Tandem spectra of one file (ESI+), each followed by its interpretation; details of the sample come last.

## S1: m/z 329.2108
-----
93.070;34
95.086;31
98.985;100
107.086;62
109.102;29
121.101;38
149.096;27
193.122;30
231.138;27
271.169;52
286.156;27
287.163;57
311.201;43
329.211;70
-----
Ion C21H29O3+, likely [M+H]+ of C21H28O3; structure open. Class: Benzopyrans. Confidence 0.80. RT 8.4 min.
Ranked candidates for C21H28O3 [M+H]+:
  CCCCCc1cc(O)c2c(c1)OC(C)(C)C1=C2C(=O)C(C)CC1 (0.08)
  CCCCCc1cc(O)c2c(c1)OC(C)(C)C1=C2CC(C)CC1=O (0.08)
  other (0.84)
Peak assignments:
  329.211 = C21H29O3+ precursor
  311.201 = C21H27O2+ loss of H2O
  287.163 = C18H23O3+ loss of C3H6
  286.156 = C18H22O3+•
  271.169 = C18H23O2+ loss of C3H6O
  231.138 = C15H19O2+ loss of C6H10O
  193.122 = C12H17O2+
  149.096 = C10H13O+
  121.101 = C9H13+
  109.102 = C8H13+
  107.086 = C8H11+
  95.086 = C7H11+
  93.070 = C7H9+

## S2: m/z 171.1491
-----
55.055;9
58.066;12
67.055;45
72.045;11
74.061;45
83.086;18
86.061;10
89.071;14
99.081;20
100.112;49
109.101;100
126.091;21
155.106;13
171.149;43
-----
Ion C9H19N2O+, likely [M+H]+ of C9H18N2O; structure open. Confidence 0.85. RT 8.3 min.
Peak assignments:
  171.149 = C9H19N2O+ precursor
  126.091 = C7H12NO+ loss of C2H7N
  109.101 = C8H13+ loss of CH6N2O
  100.112 = C6H14N+ loss of C3H5NO
  99.081 = C6H11O+ loss of C3H8N2
  89.071 = C3H9N2O+ loss of C6H10
  86.061 = C4H8NO+ loss of C5H11N
  83.086 = C6H11+ loss of C3H8N2O
  74.061 = C3H8NO+ loss of C6H11N
  72.045 = C3H6NO+ loss of C6H13N
  67.055 = C5H7+
  58.066 = C3H8N+
  55.055 = C4H7+

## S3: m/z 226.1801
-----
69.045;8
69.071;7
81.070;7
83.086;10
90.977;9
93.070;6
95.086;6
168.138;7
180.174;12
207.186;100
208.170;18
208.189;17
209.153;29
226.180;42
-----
The ion is C13H24NO2+. RT 8.5 min.

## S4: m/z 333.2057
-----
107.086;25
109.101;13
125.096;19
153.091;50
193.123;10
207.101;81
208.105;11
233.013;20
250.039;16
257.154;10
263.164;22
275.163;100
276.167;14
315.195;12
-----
[M+H]+ of C20H28O4; a weak lead is Cannabichromanon, CCCCCc1cc(O)c2c(c1)OC(C)(C)C(CCC(C)=O)C2=O or something close to it. Confidence 0.52. RT 8.1 min.
Ranked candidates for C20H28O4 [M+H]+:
  Cannabichromanon, CCCCCc1cc(O)c2c(c1)OC(C)(C)C(CCC(C)=O)C2=O (0.46)
  other (0.54)
Peak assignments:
  315.195 = C20H27O3+ loss of H2O
  275.163 = C17H23O3+ loss of C3H6O
  263.164 = C16H23O3+ loss of C4H6O
  257.154 = C17H21O2+ loss of C3H8O2
  207.101 = C12H15O3+
  193.123 = C12H17O2+
  153.091 = C9H13O2+
  125.096 = C8H13O+
  109.101 = C8H13+
  107.086 = C8H11+

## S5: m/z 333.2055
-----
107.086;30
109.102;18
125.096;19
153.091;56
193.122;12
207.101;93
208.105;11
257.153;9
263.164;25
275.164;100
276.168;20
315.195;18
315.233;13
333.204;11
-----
[M+H]+ of C20H28O4; a weak lead is Cannabichromanon, CCCCCc1cc(O)c2c(c1)OC(C)(C)C(CCC(C)=O)C2=O or something close to it. Confidence 0.52. RT 8.4 min.
Ranked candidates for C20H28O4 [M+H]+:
  Cannabichromanon, CCCCCc1cc(O)c2c(c1)OC(C)(C)C(CCC(C)=O)C2=O (0.46)
  other (0.54)
Peak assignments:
  333.204 = C20H29O4+ precursor
  315.195 = C20H27O3+ loss of H2O
  275.164 = C17H23O3+ loss of C3H6O
  263.164 = C16H23O3+ loss of C4H6O
  257.153 = C17H21O2+ loss of C3H8O2
  207.101 = C12H15O3+
  193.122 = C12H17O2+
  153.091 = C9H13O2+
  125.096 = C8H13O+
  109.102 = C8H13+
  107.086 = C8H11+

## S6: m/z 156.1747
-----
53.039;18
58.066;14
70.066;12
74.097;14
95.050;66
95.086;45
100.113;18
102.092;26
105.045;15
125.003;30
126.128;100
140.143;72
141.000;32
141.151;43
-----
Best ion formula, uncertain: C10H22N+. Confidence 0.77. RT 8.3 min.
Peak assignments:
  53.039 = C4H5+

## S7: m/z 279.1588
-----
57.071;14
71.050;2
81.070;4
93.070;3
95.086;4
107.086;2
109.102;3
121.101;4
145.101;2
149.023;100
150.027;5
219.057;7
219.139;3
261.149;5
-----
Ion C16H23O4+, likely [M+H]+ of C16H22O4; structure open. Class: Benzene and substituted derivatives. Confidence 0.96. RT 8.5 min.
Ranked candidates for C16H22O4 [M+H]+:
  Dibutyl phthalate, CCCCOC(=O)c1ccccc1C(=O)OCCCC (0.30)
  Diisobutyl phthalate, CC(C)COC(=O)c1ccccc1C(=O)OCC(C)C (0.08)
  other (0.62)
Peak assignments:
  261.149 = C16H21O3+ loss of H2O
  149.023 = C8H5O3+
  95.086 = C7H11+
  81.070 = C6H9+
  57.071 = C4H9+

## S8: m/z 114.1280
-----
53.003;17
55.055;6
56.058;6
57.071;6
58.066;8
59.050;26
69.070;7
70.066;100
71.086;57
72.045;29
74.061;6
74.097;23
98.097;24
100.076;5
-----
Best ion formula, uncertain: C7H16N+. Confidence 0.67. RT 8.3 min.
Peak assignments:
  98.097 = C6H12N+ loss of CH4
  74.097 = C4H12N+ loss of C3H4
  71.086 = C5H11+ loss of C2H5N
  70.066 = C4H8N+ loss of C3H8
  69.070 = C5H9+ loss of C2H7N
  58.066 = C3H8N+ loss of C4H8
  57.071 = C4H9+ loss of C3H7N
  55.055 = C4H7+ loss of C3H9N

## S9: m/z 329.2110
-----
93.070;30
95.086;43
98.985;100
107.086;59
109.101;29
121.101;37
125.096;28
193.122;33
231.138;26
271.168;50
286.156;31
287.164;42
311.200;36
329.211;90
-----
Ion C21H29O3+, likely [M+H]+ of C21H28O3; structure open. Confidence 0.81. RT 8.7 min.
Ranked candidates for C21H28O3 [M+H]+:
  CCCCCc1cc(O)c2c(c1)OC(C)(C)C1=C2C(=O)C(C)CC1 (0.08)
  CCCCCc1cc(O)c2c(c1)OC(C)(C)C1=C2CC(C)CC1=O (0.08)
  other (0.84)
Peak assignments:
  329.211 = C21H29O3+ precursor
  311.200 = C21H27O2+ loss of H2O
  287.164 = C18H23O3+ loss of C3H6
  286.156 = C18H22O3+•
  271.168 = C18H23O2+ loss of C3H6O
  231.138 = C15H19O2+ loss of C6H10O
  193.122 = C12H17O2+
  125.096 = C8H13O+
  121.101 = C9H13+
  109.101 = C8H13+
  107.086 = C8H11+
  95.086 = C7H11+
  93.070 = C7H9+

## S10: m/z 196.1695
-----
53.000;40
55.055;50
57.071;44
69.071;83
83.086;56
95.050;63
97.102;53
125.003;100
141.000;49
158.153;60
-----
The ion is C12H22NO+. Confidence 1.00. RT 8.5 min.
Peak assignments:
  158.153 = C9H20NO+ loss of C3H2
  97.102 = C7H13+ loss of C5H9NO
  95.050 = C6H7O+
  83.086 = C6H11+
  69.071 = C5H9+
  57.071 = C4H9+
  55.055 = C4H7+

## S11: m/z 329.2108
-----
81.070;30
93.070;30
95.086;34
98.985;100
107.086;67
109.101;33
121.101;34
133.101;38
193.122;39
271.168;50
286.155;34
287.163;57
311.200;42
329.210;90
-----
Ion C21H29O3+, likely [M+H]+ of C21H28O3; structure open. Confidence 0.81. RT 8.5 min.
Ranked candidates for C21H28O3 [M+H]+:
  CCCCCc1cc(O)c2c(c1)OC(C)(C)C1=C2C(=O)C(C)CC1 (0.08)
  CCCCCc1cc(O)c2c(c1)OC(C)(C)C1=C2CC(C)CC1=O (0.08)
  other (0.84)
Peak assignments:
  329.210 = C21H29O3+ precursor
  311.200 = C21H27O2+ loss of H2O
  286.155 = C18H22O3+•
  193.122 = C12H17O2+
  133.101 = C10H13+
  121.101 = C9H13+
  109.101 = C8H13+
  107.086 = C8H11+
  95.086 = C7H11+
  93.070 = C7H9+
  81.070 = C6H9+

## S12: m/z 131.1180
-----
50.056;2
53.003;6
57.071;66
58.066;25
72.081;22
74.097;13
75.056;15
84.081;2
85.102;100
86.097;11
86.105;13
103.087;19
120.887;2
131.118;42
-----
Ion C6H15N2O+, likely [M+H]+ of C6H14N2O; structure open. Confidence 0.93. RT 8.4 min.
Ranked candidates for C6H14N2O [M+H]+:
  N-butyl-N-ethylnitrous amide, CCCCN(CC)N=O (0.31)
  other (0.69)
Peak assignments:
  131.118 = C6H15N2O+ precursor
  103.087 = C4H11N2O+ loss of C2H4
  86.097 = C5H12N+ loss of CH3NO
  75.056 = C2H7N2O+ loss of C4H8
  74.097 = C4H12N+ loss of C2H3NO
  72.081 = C4H10N+ loss of C2H5NO
  58.066 = C3H8N+ loss of C3H7NO
  57.071 = C4H9+ loss of C2H6N2O
  53.003 = C3HO+ loss of C3H14N2

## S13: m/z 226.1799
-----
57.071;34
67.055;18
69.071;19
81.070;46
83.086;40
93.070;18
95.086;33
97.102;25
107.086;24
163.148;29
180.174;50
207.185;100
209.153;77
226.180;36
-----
The ion is C13H24NO2+. Confidence 1.00. RT 8.3 min.
Peak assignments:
  226.180 = C13H24NO2+ precursor
  209.153 = C13H21O2+ loss of NH3
  180.174 = C12H22N+ loss of CH2O2
  163.148 = C12H19+ loss of CH5NO2
  107.086 = C8H11+
  97.102 = C7H13+
  95.086 = C7H11+
  93.070 = C7H9+
  83.086 = C6H11+
  81.070 = C6H9+
  69.071 = C5H9+
  67.055 = C5H7+
  57.071 = C4H9+

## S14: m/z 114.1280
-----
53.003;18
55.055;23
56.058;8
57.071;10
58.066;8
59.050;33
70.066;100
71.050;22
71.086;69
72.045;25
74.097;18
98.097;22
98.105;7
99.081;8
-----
Best ion formula, uncertain: C7H16N+. Confidence 0.67. RT 8.1 min.
Peak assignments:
  98.097 = C6H12N+ loss of CH4
  74.097 = C4H12N+ loss of C3H4
  71.086 = C5H11+ loss of C2H5N
  70.066 = C4H8N+ loss of C3H8
  58.066 = C3H8N+ loss of C4H8
  57.071 = C4H9+ loss of C3H7N
  55.055 = C4H7+ loss of C3H9N

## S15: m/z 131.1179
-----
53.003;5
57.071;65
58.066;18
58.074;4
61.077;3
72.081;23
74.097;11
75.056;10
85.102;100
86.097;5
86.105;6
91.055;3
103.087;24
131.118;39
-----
Ion C6H15N2O+, likely [M+H]+ of C6H14N2O; structure open. Confidence 0.93. RT 8.1 min.
Ranked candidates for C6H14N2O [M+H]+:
  N-butyl-N-ethylnitrous amide, CCCCN(CC)N=O (0.31)
  other (0.69)
Peak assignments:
  131.118 = C6H15N2O+ precursor
  103.087 = C4H11N2O+ loss of C2H4
  86.097 = C5H12N+ loss of CH3NO
  75.056 = C2H7N2O+ loss of C4H8
  74.097 = C4H12N+ loss of C2H3NO
  72.081 = C4H10N+ loss of C2H5NO
  58.066 = C3H8N+ loss of C3H7NO
  57.071 = C4H9+ loss of C2H6N2O
  53.003 = C3HO+ loss of C3H14N2

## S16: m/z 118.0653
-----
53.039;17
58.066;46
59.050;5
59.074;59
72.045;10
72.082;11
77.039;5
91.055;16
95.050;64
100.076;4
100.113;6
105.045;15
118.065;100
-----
The ion is C8H8N+. RT 8.4 min.

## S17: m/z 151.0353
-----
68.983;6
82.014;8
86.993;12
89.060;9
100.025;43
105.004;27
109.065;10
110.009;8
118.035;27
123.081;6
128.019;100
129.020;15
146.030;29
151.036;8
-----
Reads as magnesium adduct ion (MgC5H7N2O2+). Confidence 0.79. RT 8.7 min.

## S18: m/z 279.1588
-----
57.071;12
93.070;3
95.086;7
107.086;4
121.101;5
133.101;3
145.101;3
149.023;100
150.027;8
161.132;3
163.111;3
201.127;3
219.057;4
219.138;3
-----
Ion C16H23O4+, likely [M+H]+ of C16H22O4; structure open. Confidence 0.96. RT 8.3 min.
Ranked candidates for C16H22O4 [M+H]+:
  Dibutyl phthalate, CCCCOC(=O)c1ccccc1C(=O)OCCCC (0.30)
  Diisobutyl phthalate, CC(C)COC(=O)c1ccccc1C(=O)OCC(C)C (0.08)
  other (0.62)
Peak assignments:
  149.023 = C8H5O3+
  121.101 = C9H13+
  107.086 = C8H11+
  95.086 = C7H11+
  57.071 = C4H9+

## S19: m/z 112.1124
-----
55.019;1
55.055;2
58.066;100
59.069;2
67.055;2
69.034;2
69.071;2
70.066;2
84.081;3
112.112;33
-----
Best ion formula, uncertain: C7H14N+. The call may need more than this one scan. Confidence 0.57. RT 8.4 min.
Ranked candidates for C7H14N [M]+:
  1,1-dimethyl-3,6-dihydro-2H-pyridin-1-ium, C[N+]1(C)CC=CCC1 (0.22)
  other (0.78)
Peak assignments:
  112.112 = C7H14N+ precursor
  58.066 = C3H8N+ loss of C4H6

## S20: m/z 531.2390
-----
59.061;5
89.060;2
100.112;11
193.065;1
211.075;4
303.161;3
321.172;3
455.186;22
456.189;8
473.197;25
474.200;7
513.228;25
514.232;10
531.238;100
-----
Ion C33H31N4O3+, likely [M+H]+ of C33H30N4O3; structure open. Class: Benzimidazoles. Confidence 0.77. RT 8.8 min.
Ranked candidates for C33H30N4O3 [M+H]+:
  CCC(O)c1nc2c(C)cc(-c3nc4ccccc4n3C)cc2n1Cc1ccc(-c2ccccc2C(=O)O)cc1 (in silico) (0.07)
  Cc1cc(-c2nc3ccccc3n2C)cc2c1nc(C(C)(C)O)n2Cc1ccc(-c2ccccc2C(=O)O)cc1 (in silico) (0.04)
  other (0.89)
Peak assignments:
  531.238 = C33H31N4O3+ precursor
  513.228 = C33H29N4O2+ loss of H2O
  473.197 = C30H25N4O2+ loss of C3H6O
  455.186 = C30H23N4O+ loss of C3H8O2
  321.172 = C19H21N4O+
  303.161 = C19H19N4+
  211.075 = C14H11O2+
  193.065 = C14H9O+
  100.112 = C6H14N+
  59.061 = C2H7N2+

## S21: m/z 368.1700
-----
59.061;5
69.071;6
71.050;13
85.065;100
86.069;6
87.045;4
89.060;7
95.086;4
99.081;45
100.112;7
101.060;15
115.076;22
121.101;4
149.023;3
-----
Best ion formula, uncertain: C18H26NO7+. Confidence 0.65. RT 8.7 min.
Peak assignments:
  115.076 = C6H11O2+
  101.060 = C5H9O2+
  99.081 = C6H11O+
  95.086 = C7H11+
  89.060 = C4H9O2+
  85.065 = C5H9O+
  71.050 = C4H7O+
  69.071 = C5H9+

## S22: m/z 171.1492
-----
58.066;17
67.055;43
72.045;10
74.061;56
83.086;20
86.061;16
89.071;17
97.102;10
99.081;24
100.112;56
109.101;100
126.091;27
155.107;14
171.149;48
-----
Ion C9H19N2O+, likely [M+H]+ of C9H18N2O; structure open. Confidence 0.85. RT 8.7 min.
Peak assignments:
  171.149 = C9H19N2O+ precursor
  126.091 = C7H12NO+ loss of C2H7N
  109.101 = C8H13+ loss of CH6N2O
  100.112 = C6H14N+ loss of C3H5NO
  99.081 = C6H11O+ loss of C3H8N2
  97.102 = C7H13+ loss of C2H6N2O
  89.071 = C3H9N2O+ loss of C6H10
  86.061 = C4H8NO+ loss of C5H11N
  83.086 = C6H11+ loss of C3H8N2O
  74.061 = C3H8NO+ loss of C6H11N
  72.045 = C3H6NO+ loss of C6H13N
  67.055 = C5H7+
  58.066 = C3H8N+

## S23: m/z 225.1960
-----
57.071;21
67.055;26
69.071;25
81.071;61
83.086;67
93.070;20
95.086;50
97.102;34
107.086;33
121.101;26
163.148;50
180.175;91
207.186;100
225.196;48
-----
Ion C13H25N2O+, likely [M+H]+ of C13H24N2O; structure open. Confidence 0.78. RT 8.3 min.
Peak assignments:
  225.196 = C13H25N2O+ precursor
  207.186 = C13H23N2+ loss of H2O
  180.175 = C12H22N+ loss of CH3NO
  163.148 = C12H19+ loss of CH6N2O
  121.101 = C9H13+
  107.086 = C8H11+
  97.102 = C7H13+
  95.086 = C7H11+
  93.070 = C7H9+
  83.086 = C6H11+
  81.071 = C6H9+
  69.071 = C5H9+
  67.055 = C5H7+
  57.071 = C4H9+

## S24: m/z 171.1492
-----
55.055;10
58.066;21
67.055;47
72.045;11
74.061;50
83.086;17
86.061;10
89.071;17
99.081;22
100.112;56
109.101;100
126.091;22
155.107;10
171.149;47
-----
Ion C9H19N2O+, likely [M+H]+ of C9H18N2O; structure open. Confidence 0.85. RT 8.6 min.
Peak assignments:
  171.149 = C9H19N2O+ precursor
  126.091 = C7H12NO+ loss of C2H7N
  109.101 = C8H13+ loss of CH6N2O
  100.112 = C6H14N+ loss of C3H5NO
  99.081 = C6H11O+ loss of C3H8N2
  89.071 = C3H9N2O+ loss of C6H10
  86.061 = C4H8NO+ loss of C5H11N
  83.086 = C6H11+ loss of C3H8N2O
  74.061 = C3H8NO+ loss of C6H11N
  72.045 = C3H6NO+ loss of C6H13N
  67.055 = C5H7+
  58.066 = C3H8N+
  55.055 = C4H7+

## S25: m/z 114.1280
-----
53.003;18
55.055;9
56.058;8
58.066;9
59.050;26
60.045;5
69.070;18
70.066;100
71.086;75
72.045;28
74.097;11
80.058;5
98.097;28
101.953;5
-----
Best ion formula, uncertain: C7H16N+. Confidence 0.67. RT 8.6 min.
Peak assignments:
  98.097 = C6H12N+ loss of CH4
  74.097 = C4H12N+ loss of C3H4
  71.086 = C5H11+ loss of C2H5N
  70.066 = C4H8N+ loss of C3H8
  69.070 = C5H9+ loss of C2H7N
  58.066 = C3H8N+ loss of C4H8
  55.055 = C4H7+ loss of C3H9N

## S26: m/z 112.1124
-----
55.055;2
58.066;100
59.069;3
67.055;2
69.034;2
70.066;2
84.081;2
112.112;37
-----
Best ion formula, uncertain: C7H14N+. The call may need more than this one scan. Confidence 0.71. RT 8.7 min.
Ranked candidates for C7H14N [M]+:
  1,1-dimethyl-3,6-dihydro-2H-pyridin-1-ium, C[N+]1(C)CC=CCC1 (0.26)
  other (0.74)
Peak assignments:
  112.112 = C7H14N+ precursor
  58.066 = C3H8N+ loss of C4H6

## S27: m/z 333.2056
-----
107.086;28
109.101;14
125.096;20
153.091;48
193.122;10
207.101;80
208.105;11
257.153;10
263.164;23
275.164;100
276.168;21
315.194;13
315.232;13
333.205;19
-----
[M+H]+ of C20H28O4; a weak lead is Cannabichromanon, CCCCCc1cc(O)c2c(c1)OC(C)(C)C(CCC(C)=O)C2=O or something close to it. Confidence 0.52. RT 8.6 min.
Ranked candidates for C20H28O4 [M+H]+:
  Cannabichromanon, CCCCCc1cc(O)c2c(c1)OC(C)(C)C(CCC(C)=O)C2=O (0.47)
  other (0.53)
Peak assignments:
  333.205 = C20H29O4+ precursor
  275.164 = C17H23O3+ loss of C3H6O
  263.164 = C16H23O3+ loss of C4H6O
  257.153 = C17H21O2+ loss of C3H8O2
  207.101 = C12H15O3+
  193.122 = C12H17O2+
  153.091 = C9H13O2+
  125.096 = C8H13O+
  109.101 = C8H13+
  107.086 = C8H11+

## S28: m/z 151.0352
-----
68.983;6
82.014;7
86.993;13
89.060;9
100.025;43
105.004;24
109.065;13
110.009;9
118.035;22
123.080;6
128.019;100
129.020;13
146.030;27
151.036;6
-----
Reads as magnesium adduct ion (MgC5H7N2O2+). Confidence 0.79. RT 8.2 min.

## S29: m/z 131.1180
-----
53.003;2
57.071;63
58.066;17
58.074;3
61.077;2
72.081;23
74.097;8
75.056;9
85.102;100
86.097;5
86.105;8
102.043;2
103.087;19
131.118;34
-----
Ion C6H15N2O+, likely [M+H]+ of C6H14N2O; structure open. Confidence 0.93. RT 8.6 min.
Ranked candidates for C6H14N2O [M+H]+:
  N-butyl-N-ethylnitrous amide, CCCCN(CC)N=O (0.31)
  other (0.69)
Peak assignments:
  131.118 = C6H15N2O+ precursor
  103.087 = C4H11N2O+ loss of C2H4
  86.097 = C5H12N+ loss of CH3NO
  75.056 = C2H7N2O+ loss of C4H8
  74.097 = C4H12N+ loss of C2H3NO
  72.081 = C4H10N+ loss of C2H5NO
  58.066 = C3H8N+ loss of C3H7NO
  57.071 = C4H9+ loss of C2H6N2O

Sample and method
Species named by the depositors: Water
Sample: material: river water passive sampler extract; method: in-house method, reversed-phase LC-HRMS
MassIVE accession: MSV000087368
